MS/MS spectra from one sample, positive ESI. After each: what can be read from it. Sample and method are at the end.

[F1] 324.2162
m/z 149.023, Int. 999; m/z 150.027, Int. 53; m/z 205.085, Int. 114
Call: Tentatively 2-O-(3-methylbutyl) 1-O-pentyl benzene-1,2-dicarboxylate, CCCCCOC(=O)c1ccccc1C(=O)OCCC(C)C or a related isomer (C18H26O4, [M+NH4]+). (p = 0.51). Elutes at 4.3 min.
Annotated peaks: 149.023: C8H5O3+ (C10H25NO lost)

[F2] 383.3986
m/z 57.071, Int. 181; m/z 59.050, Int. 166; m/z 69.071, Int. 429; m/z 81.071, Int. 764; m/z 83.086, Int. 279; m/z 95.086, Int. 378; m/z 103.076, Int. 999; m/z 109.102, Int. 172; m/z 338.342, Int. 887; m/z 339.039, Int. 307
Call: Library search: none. No confident formula. Neutral losses: C2H7N to 338.342. Small ions: 109.102 C8H13+, 95.086 C7H11+, 83.086 C6H11+, 81.071 C6H9+, 69.071 C5H9+, 59.050 C3H7O+, 57.071 C4H9+. Elutes at 4.3 min.

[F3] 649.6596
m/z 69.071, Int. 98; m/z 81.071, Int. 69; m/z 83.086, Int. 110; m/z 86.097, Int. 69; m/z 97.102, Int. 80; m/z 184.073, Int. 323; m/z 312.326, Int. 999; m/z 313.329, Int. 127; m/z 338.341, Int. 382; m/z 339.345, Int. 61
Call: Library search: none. No confident formula. Small ions: 97.102 C7H13+, 86.097 C5H12N+, 83.086 C6H11+, 81.071 C6H9+, 69.071 C5H9+. Elutes at 4.3 min.

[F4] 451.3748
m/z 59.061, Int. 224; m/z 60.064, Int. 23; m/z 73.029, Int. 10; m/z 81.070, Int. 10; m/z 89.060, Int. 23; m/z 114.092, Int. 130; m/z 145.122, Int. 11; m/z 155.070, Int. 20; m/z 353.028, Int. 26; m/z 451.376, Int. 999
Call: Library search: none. No confident formula. Small ions: 89.060 C4H9O2+, 59.061 C2H7N2+. Elutes at 4.3 min.

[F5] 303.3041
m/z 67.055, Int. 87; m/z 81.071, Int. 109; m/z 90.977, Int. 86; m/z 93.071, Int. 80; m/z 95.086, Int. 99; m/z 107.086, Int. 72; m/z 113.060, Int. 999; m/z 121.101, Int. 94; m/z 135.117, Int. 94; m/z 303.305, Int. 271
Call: Ion formula C22H39+; adduct and structure open. Possibly formed in the source. Some main peaks are unassigned, so the spectrum may be mixed. Elutes at 4.3 min.

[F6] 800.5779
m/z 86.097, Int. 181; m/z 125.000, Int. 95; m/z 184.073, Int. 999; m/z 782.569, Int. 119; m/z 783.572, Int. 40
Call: Best ion formula, uncertain: C44H83NO9P+. (p = 0.88). Elutes at 4.4 min.
Annotated peaks: 86.097: C5H12N+; 125.000: C2H6O4P+; 782.569: C44H81NO8P+ (H2O lost)

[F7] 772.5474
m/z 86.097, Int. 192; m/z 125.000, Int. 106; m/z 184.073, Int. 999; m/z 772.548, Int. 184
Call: Probably PC 34:3;O, C42H78NO9P, as [M+H]+. (p = 0.87). Elutes at 4.4 min.
Annotated peaks: 86.097: C5H12N+; 125.000: C2H6O4P+; 772.548: C42H79NO9P+ (precursor)

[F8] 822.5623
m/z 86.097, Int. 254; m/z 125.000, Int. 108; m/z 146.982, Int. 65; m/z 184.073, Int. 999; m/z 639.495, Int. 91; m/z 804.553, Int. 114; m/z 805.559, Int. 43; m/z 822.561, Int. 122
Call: Best ion formula, uncertain: C44H82NNaO9P+. Class: Glycerophospholipids. Another ion of the same compound would help confirm this. (p = 0.85). Elutes at 4.4 min.
Annotated peaks: 86.097: C5H12N+; 146.982: C2H5NaO4P+; 804.553: C44H80NNaO8P+ (H2O lost); 822.561: C44H82NNaO9P+ (precursor)

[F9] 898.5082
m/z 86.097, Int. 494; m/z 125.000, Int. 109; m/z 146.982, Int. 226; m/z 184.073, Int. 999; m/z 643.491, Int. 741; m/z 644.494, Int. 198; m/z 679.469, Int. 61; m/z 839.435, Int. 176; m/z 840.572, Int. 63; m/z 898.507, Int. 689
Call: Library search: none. No confident formula. Neutral losses: C3H9N to 839.435. Small ions: 86.097 C5H12N+. Elutes at 4.4 min.

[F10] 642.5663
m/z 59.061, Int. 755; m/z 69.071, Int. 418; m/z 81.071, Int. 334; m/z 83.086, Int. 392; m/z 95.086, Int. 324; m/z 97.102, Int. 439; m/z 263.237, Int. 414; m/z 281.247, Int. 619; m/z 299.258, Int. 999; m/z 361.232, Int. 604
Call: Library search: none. No confident formula. Small ions: 97.102 C7H13+, 95.086 C7H11+, 83.086 C6H11+, 81.071 C6H9+, 69.071 C5H9+, 59.061 C2H7N2+. Elutes at 4.4 min.

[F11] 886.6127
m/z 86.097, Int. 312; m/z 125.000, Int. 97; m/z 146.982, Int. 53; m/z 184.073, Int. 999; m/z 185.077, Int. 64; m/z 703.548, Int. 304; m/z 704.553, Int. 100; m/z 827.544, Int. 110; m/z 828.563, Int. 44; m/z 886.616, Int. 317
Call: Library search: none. No confident formula. Neutral losses: C3H9N to 827.544. Small ions: 86.097 C5H12N+. Elutes at 4.4 min.

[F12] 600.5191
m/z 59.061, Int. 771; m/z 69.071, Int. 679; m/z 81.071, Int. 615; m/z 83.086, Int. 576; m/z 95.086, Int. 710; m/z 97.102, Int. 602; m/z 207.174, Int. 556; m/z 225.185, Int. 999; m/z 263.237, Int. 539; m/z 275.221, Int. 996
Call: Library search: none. No confident formula. Small ions: 97.102 C7H13+, 95.086 C7H11+, 83.086 C6H11+, 81.071 C6H9+, 69.071 C5H9+, 59.061 C2H7N2+. Elutes at 4.5 min.

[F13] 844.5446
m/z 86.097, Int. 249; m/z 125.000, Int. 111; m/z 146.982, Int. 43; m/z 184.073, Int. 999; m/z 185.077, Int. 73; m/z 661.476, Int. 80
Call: Best ion formula, uncertain: C46H80NNaO9P+. (p = 0.64). Elutes at 4.5 min.
Annotated peaks: 86.097: C5H12N+; 146.982: C2H5NaO4P+

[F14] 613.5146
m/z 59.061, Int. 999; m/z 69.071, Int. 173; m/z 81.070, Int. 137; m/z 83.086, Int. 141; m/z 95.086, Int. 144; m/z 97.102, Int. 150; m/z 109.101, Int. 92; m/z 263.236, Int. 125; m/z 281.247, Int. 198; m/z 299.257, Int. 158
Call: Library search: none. Formula candidates: C35H69N2O6+ (100% of fragment height). Small ions: 109.101 C8H13+, 97.102 C7H13+, 95.086 C7H11+, 83.086 C6H11+, 81.070 C6H9+, 69.071 C5H9+, 59.061 C2H7N2+. Elutes at 4.5 min.

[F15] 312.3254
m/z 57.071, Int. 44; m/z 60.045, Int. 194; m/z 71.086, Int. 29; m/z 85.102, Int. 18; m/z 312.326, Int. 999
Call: Tentatively N-octadecylacetamide, CCCCCCCCCCCCCCCCCCNC(C)=O or a related isomer (C20H41NO, [M+H]+). (p = 0.69). Elutes at 4.5 min.
Annotated peaks: 57.071: C4H9+; 60.045: C2H6NO+; 71.086: C5H11+; 85.102: C6H13+; 312.326: C20H42NO+ (precursor)
Possible structures for C20H41NO [M+H]+ (probability): N-octadecylacetamide, CCCCCCCCCCCCCCCCCCNC(C)=O (0.69); other (0.31)

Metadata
Organism: Homo sapiens
Study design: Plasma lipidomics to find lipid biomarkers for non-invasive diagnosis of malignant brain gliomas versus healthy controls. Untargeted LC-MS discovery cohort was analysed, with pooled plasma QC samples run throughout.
Extract: chloroform/methanol (2:1)
Material: plasma
Title: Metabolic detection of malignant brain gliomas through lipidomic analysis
